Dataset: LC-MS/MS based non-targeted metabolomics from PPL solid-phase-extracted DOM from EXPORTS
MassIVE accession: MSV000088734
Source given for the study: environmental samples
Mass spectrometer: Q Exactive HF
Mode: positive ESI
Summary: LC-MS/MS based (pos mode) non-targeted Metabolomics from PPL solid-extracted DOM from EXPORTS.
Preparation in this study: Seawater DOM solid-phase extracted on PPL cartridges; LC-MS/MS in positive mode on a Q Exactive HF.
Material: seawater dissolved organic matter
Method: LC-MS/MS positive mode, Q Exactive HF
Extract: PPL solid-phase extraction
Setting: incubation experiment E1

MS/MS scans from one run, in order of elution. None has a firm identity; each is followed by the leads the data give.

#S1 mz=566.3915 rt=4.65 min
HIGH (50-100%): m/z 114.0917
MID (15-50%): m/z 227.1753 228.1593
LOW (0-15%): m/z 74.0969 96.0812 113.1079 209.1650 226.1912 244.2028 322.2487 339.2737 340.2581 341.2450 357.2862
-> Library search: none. Formula: undetermined. Low-mass fragments fit 114.0917 C6H12NO+, 113.1079 C6H13N2+, 96.0812 C6H10N+, 74.0969 C4H12N+.

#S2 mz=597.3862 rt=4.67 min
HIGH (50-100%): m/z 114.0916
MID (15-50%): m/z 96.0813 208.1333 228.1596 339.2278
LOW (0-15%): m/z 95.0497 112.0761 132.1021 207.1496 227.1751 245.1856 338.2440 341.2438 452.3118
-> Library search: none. Formula: undetermined. Low-mass fragments fit 132.1021 C6H14NO2+, 114.0916 C6H12NO+, 112.0761 C6H10NO+, 96.0813 C6H10N+, 95.0497 C6H7O+.

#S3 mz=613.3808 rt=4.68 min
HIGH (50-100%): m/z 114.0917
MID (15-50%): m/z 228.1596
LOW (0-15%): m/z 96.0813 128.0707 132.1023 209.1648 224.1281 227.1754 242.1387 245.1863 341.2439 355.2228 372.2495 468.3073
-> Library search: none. Formula: undetermined. Low-mass fragments fit 114.0917 C6H12NO+, 96.0813 C6H10N+.

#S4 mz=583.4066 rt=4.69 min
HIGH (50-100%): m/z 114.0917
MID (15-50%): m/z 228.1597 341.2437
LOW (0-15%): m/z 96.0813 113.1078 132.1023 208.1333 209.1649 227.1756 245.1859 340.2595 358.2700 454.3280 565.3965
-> Ion C30H55N4O7+, likely [M+H]+ of C30H54N4O7; structure open. Confidence 0.79.
Annotated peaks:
- 96.0813 = C6H10N+
- 114.0917 = C6H12NO+
- 208.1333 = C12H18NO2+
- 209.1649 = C12H21N2O+
- 227.1756 = C12H23N2O2+
- 228.1597 = C12H22NO3+
- 245.1859 = C12H25N2O3+
- 454.3280 = C24H44N3O5+
- 565.3965 = C30H53N4O6+ (loss of H2O)

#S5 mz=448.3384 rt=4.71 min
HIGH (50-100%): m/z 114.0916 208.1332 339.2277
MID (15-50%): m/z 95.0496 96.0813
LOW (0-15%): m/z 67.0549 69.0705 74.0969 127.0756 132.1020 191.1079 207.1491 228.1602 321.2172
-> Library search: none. Formula: undetermined. Low-mass fragments fit 132.1020 C6H14NO2+, 127.0756 C7H11O2+, 114.0916 C6H12NO+, 96.0813 C6H10N+, 95.0496 C6H7O+, 74.0969 C4H12N+, 67.0549 C5H7+.

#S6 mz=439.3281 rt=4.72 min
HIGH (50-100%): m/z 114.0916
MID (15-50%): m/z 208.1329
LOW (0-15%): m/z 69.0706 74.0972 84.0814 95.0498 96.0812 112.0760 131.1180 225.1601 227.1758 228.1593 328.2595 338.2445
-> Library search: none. Candidate ion formulas, none certain: C23H43N4O4+ 0.29. Low-mass fragments fit 131.1180 C6H15N2O+, 114.0916 C6H12NO+, 112.0760 C6H10NO+, 96.0812 C6H10N+, 95.0498 C6H7O+, 84.0814 C5H10N+, 74.0972 C4H12N+.

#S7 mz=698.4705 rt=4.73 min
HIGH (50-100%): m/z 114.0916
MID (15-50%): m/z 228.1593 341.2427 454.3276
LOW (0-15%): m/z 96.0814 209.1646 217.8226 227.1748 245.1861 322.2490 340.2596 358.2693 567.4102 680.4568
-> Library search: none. Formula: undetermined. Low-mass fragments fit 114.0916 C6H12NO+, 96.0814 C6H10N+.

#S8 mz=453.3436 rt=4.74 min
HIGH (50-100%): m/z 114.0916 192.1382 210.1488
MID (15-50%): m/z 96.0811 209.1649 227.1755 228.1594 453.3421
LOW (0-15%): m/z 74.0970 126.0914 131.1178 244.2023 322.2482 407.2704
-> [M+H]+ of C24H44N4O4; a weak lead is O=C1CCCCCNC(=O)CCCCCNC(=O)CCCCCNC(=O)CCCCCN1 or something close to it. Confidence 0.51.
Candidates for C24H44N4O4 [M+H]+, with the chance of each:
- 0.27 O=C1CCCCCNC(=O)CCCCCNC(=O)CCCCCNC(=O)CCCCCN1
- 0.73 not listed
Annotated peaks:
- 74.0970 = C4H12N+
- 96.0811 = C6H10N+
- 114.0916 = C6H12NO+
- 126.0914 = C7H12NO+
- 131.1178 = C6H15N2O+
- 192.1382 = C12H18NO+
- 209.1649 = C12H21N2O+
- 210.1488 = C12H20NO2+
- 227.1755 = C12H23N2O2+
- 228.1594 = C12H22NO3+
- 244.2023 = C12H26N3O2+
- 453.3421 = C24H45N4O4+ (precursor)

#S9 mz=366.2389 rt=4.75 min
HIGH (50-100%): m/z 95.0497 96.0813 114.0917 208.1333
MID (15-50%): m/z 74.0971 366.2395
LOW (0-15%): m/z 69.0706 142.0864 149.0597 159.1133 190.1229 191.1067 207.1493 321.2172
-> Ion formula probably C19H32N3O4+. Confidence 0.63.
Annotated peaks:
- 69.0706 = C5H9+
- 74.0971 = C4H12N+
- 95.0497 = C6H7O+
- 96.0813 = C6H10N+
- 114.0917 = C6H12NO+
- 142.0864 = C7H12NO2+
- 149.0597 = C9H9O2+
- 159.1133 = C7H15N2O2+
- 190.1229 = C12H16NO+
- 191.1067 = C12H15O2+
- 207.1493 = C12H19N2O+
- 208.1333 = C12H18NO2+
- 366.2395 = C19H32N3O4+ (precursor)

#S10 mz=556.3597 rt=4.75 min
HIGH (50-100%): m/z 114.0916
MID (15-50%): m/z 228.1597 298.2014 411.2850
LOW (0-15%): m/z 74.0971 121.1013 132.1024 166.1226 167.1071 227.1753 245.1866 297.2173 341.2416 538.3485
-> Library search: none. Formula: undetermined. Low-mass fragments fit 132.1024 C6H14NO2+, 121.1013 C9H13+, 114.0916 C6H12NO+, 74.0971 C4H12N+.

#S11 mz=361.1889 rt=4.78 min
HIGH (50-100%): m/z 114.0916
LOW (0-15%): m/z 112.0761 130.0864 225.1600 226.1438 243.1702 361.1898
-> Ion formula probably C18H30KN2O3+. This ion alone may not settle the call. Confidence 0.62.
Annotated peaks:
- 114.0916 = C6H12NO+
- 130.0864 = C6H12NO2+
- 225.1600 = C12H21N2O2+
- 226.1438 = C12H20NO3+
- 361.1898 = C18H30KN2O3+ (precursor)

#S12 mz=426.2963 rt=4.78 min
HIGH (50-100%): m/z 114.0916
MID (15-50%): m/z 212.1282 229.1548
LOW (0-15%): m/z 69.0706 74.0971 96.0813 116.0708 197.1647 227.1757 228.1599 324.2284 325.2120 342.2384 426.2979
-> Ion formula probably C22H40N3O5+. Confidence 0.56.
Annotated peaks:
- 74.0971 = C4H12N+
- 114.0916 = C6H12NO+
- 116.0708 = C5H10NO2+
- 212.1282 = C11H18NO3+
- 229.1548 = C11H21N2O3+
- 324.2284 = C17H30N3O3+
- 426.2979 = C22H40N3O5+ (precursor)

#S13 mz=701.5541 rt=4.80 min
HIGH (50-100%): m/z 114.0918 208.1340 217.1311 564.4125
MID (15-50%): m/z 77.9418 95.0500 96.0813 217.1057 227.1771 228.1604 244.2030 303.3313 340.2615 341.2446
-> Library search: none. Formula: undetermined. Low-mass fragments fit 114.0918 C6H12NO+, 96.0813 C6H10N+.

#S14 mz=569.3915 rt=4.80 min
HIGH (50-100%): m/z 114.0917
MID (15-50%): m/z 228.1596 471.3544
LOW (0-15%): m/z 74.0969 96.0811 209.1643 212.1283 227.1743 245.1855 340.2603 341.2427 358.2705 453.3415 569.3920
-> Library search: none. Formula: undetermined. Low-mass fragments fit 114.0917 C6H12NO+, 96.0811 C6H10N+, 74.0969 C4H12N+.

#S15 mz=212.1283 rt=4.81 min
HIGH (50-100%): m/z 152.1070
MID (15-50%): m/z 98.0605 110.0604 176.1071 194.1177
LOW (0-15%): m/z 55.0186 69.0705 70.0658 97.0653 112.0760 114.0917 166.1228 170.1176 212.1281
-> Ion C11H18NO3+, likely [M+H]+ of C11H17NO3; structure open. Confidence 0.86.
Candidates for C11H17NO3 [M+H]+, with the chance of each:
- 0.18 6-(pent-4-ynoylamino)hexanoic acid, C#CCCC(=O)NCCCCCC(=O)O
- 0.82 not listed
Annotated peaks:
- 55.0186 = C3H3O+
- 69.0705 = C5H9+
- 97.0653 = C6H9O+
- 98.0605 = C5H8NO+
- 110.0604 = C6H8NO+
- 114.0917 = C6H12NO+ (loss of C5H6O2)
- 152.1070 = C9H14NO+ (loss of C2H4O2)
- 166.1228 = C10H16NO+ (loss of CH2O2)
- 170.1176 = C9H16NO2+ (loss of C2H2O)
- 176.1071 = C11H14NO+ (loss of 2 H2O)
- 194.1177 = C11H16NO2+ (loss of H2O)
- 212.1281 = C11H18NO3+ (precursor)

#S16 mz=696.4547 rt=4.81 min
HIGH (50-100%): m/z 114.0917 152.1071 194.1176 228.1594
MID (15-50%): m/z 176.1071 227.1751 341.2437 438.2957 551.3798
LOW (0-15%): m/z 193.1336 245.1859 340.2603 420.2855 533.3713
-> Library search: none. Formula: undetermined. Low-mass fragments fit 152.1071 C9H14NO+, 114.0917 C6H12NO+.

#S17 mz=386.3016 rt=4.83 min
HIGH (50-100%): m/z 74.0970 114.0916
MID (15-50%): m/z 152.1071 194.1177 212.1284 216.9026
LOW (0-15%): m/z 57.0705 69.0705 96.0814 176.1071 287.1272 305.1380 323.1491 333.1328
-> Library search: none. Candidate ion formulas, none certain: C20H40N3O4+ 0.69. The first would be C20H39N3O4 as [M+H]+. If C20H40N3O4+: main product ions: 212.1284 C11H18NO3+, 194.1177 C11H16NO2+, 176.1071 C11H14NO+, 152.1071 C9H14NO+, 114.0916 C6H12NO+, 96.0814 C6H10N+, 74.0970 C4H12N+, 69.0705 C5H9+, 57.0705 C4H9+.

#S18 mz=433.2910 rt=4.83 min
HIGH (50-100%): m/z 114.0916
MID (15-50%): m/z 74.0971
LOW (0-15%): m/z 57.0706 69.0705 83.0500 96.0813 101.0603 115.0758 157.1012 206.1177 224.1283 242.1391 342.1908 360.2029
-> Ion formula probably C21H41N2O7+. Confidence 0.53.
Annotated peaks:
- 74.0971 = C4H12N+
- 96.0813 = C6H10N+
- 101.0603 = C5H9O2+
- 114.0916 = C6H12NO+
- 224.1283 = C12H18NO3+
- 242.1391 = C12H20NO4+

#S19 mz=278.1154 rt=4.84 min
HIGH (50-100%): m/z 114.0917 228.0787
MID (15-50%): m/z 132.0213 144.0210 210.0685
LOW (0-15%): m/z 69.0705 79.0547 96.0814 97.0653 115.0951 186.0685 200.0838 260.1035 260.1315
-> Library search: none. Candidate ion formulas, none certain: C11H21NO5P+ 0.90. The first would be C11H20NO5P as [M+H]+. If C11H21NO5P+: fragment formulas: 228.0787 C10H15NO3P+, 114.0917 C6H12NO+, 97.0653 C6H9O+, 96.0814 C6H10N+, 79.0547 C6H7+, 69.0705 C5H9+.

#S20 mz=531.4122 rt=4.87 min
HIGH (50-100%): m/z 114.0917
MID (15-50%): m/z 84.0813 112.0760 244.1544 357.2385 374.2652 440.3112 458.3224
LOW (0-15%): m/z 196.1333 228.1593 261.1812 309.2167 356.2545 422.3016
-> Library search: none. Formula: undetermined. Low-mass fragments fit 114.0917 C6H12NO+, 112.0760 C6H10NO+, 84.0813 C5H10N+. Often a marker: 84.0813 (lysine or pipecolate immonium); isomers are possible.

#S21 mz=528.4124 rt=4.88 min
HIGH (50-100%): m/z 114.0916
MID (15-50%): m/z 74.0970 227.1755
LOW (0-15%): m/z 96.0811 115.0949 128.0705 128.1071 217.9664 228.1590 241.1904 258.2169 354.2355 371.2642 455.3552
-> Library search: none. Formula: undetermined. Low-mass fragments fit 128.1071 C7H14NO+, 114.0916 C6H12NO+, 96.0811 C6H10N+, 74.0970 C4H12N+.

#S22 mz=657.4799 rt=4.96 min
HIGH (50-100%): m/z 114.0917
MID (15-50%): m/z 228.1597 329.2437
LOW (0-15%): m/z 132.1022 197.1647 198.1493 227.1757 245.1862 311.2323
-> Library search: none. Formula: undetermined. Low-mass fragments fit 132.1022 C6H14NO2+, 114.0917 C6H12NO+.

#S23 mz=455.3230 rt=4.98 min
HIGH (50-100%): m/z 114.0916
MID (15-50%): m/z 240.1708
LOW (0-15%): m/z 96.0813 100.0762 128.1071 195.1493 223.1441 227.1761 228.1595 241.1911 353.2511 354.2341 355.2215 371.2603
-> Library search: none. Candidate ion formulas, none certain: C23H43N4O5+ 0.40. Low-mass fragments fit 128.1071 C7H14NO+, 114.0916 C6H12NO+, 100.0762 C5H10NO+, 96.0813 C6H10N+.

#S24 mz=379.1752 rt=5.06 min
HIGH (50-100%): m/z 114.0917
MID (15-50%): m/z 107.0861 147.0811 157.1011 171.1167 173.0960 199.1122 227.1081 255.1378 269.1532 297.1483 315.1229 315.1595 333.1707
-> Ion C20H27O7+, likely [M+H]+ of C20H26O7; structure open. Confidence 0.94.
Annotated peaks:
- 107.0861 = C8H11+
- 147.0811 = C10H11O+
- 157.1011 = C12H13+
- 171.1167 = C13H15+
- 173.0960 = C12H13O+
- 199.1122 = C14H15O+
- 227.1081 = C15H15O2+
- 315.1229 = C18H19O5+ (loss of C2H8O2)
- 315.1595 = C19H23O4+ (loss of CH2O2 + H2O)
- 333.1707 = C19H25O5+ (loss of CH2O2)

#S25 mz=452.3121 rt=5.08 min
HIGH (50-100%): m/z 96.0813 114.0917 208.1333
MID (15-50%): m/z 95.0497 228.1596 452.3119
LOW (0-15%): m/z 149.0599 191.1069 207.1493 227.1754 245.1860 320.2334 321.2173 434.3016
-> Ion C24H42N3O5+, likely [M+H]+ of C24H41N3O5; structure open. Confidence 0.78.
Annotated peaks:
- 95.0497 = C6H7O+
- 96.0813 = C6H10N+
- 114.0917 = C6H12NO+
- 149.0599 = C9H9O2+
- 191.1069 = C12H15O2+
- 207.1493 = C12H19N2O+
- 208.1333 = C12H18NO2+
- 227.1754 = C12H23N2O2+
- 228.1596 = C12H22NO3+
- 245.1860 = C12H25N2O3+
- 434.3016 = C24H40N3O4+ (loss of H2O)
- 452.3119 = C24H42N3O5+ (precursor)

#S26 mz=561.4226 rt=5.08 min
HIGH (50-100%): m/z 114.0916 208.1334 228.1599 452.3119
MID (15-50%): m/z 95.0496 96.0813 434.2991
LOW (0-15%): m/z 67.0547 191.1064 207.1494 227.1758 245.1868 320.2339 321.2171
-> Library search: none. Formula: undetermined. Low-mass fragments fit 114.0916 C6H12NO+, 96.0813 C6H10N+, 95.0496 C6H7O+, 67.0547 C5H7+.

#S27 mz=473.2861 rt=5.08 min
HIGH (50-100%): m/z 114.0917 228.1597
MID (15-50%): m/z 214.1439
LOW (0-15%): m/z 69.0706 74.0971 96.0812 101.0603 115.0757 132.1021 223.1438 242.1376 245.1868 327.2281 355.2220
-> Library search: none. Formula: undetermined. Low-mass fragments fit 114.0917 C6H12NO+, 96.0812 C6H10N+, 74.0971 C4H12N+, 69.0706 C5H9+.

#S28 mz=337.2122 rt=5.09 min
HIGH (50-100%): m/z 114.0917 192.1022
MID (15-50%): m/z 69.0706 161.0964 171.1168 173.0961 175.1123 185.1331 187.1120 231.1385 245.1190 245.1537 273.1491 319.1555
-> Ion C18H29N2O4+, likely [M+H]+ of C18H28N2O4; structure open. This scan alone may not settle the call. Confidence 0.84.
Annotated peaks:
- 69.0706 = C5H9+
- 114.0917 = C6H12NO+
- 161.0964 = C11H13O+
- 171.1168 = C13H15+
- 173.0961 = C12H13O+
- 175.1123 = C12H15O+
- 185.1331 = C14H17+
- 187.1120 = C13H15O+
- 192.1022 = C11H14NO2+
- 231.1385 = C15H19O2+
- 245.1190 = C15H17O3+ (loss of C3H12N2O)
- 245.1537 = C16H21O2+ (loss of C2H8N2O2)
- 273.1491 = C17H21O3+ (loss of CH8N2O)

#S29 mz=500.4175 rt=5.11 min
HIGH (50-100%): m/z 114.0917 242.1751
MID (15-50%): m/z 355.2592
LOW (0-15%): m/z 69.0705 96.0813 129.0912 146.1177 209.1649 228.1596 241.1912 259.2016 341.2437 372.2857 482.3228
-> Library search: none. Formula: undetermined. Low-mass fragments fit 146.1177 C7H16NO2+, 129.0912 C7H13O2+, 114.0917 C6H12NO+, 96.0813 C6H10N+, 69.0705 C5H9+.
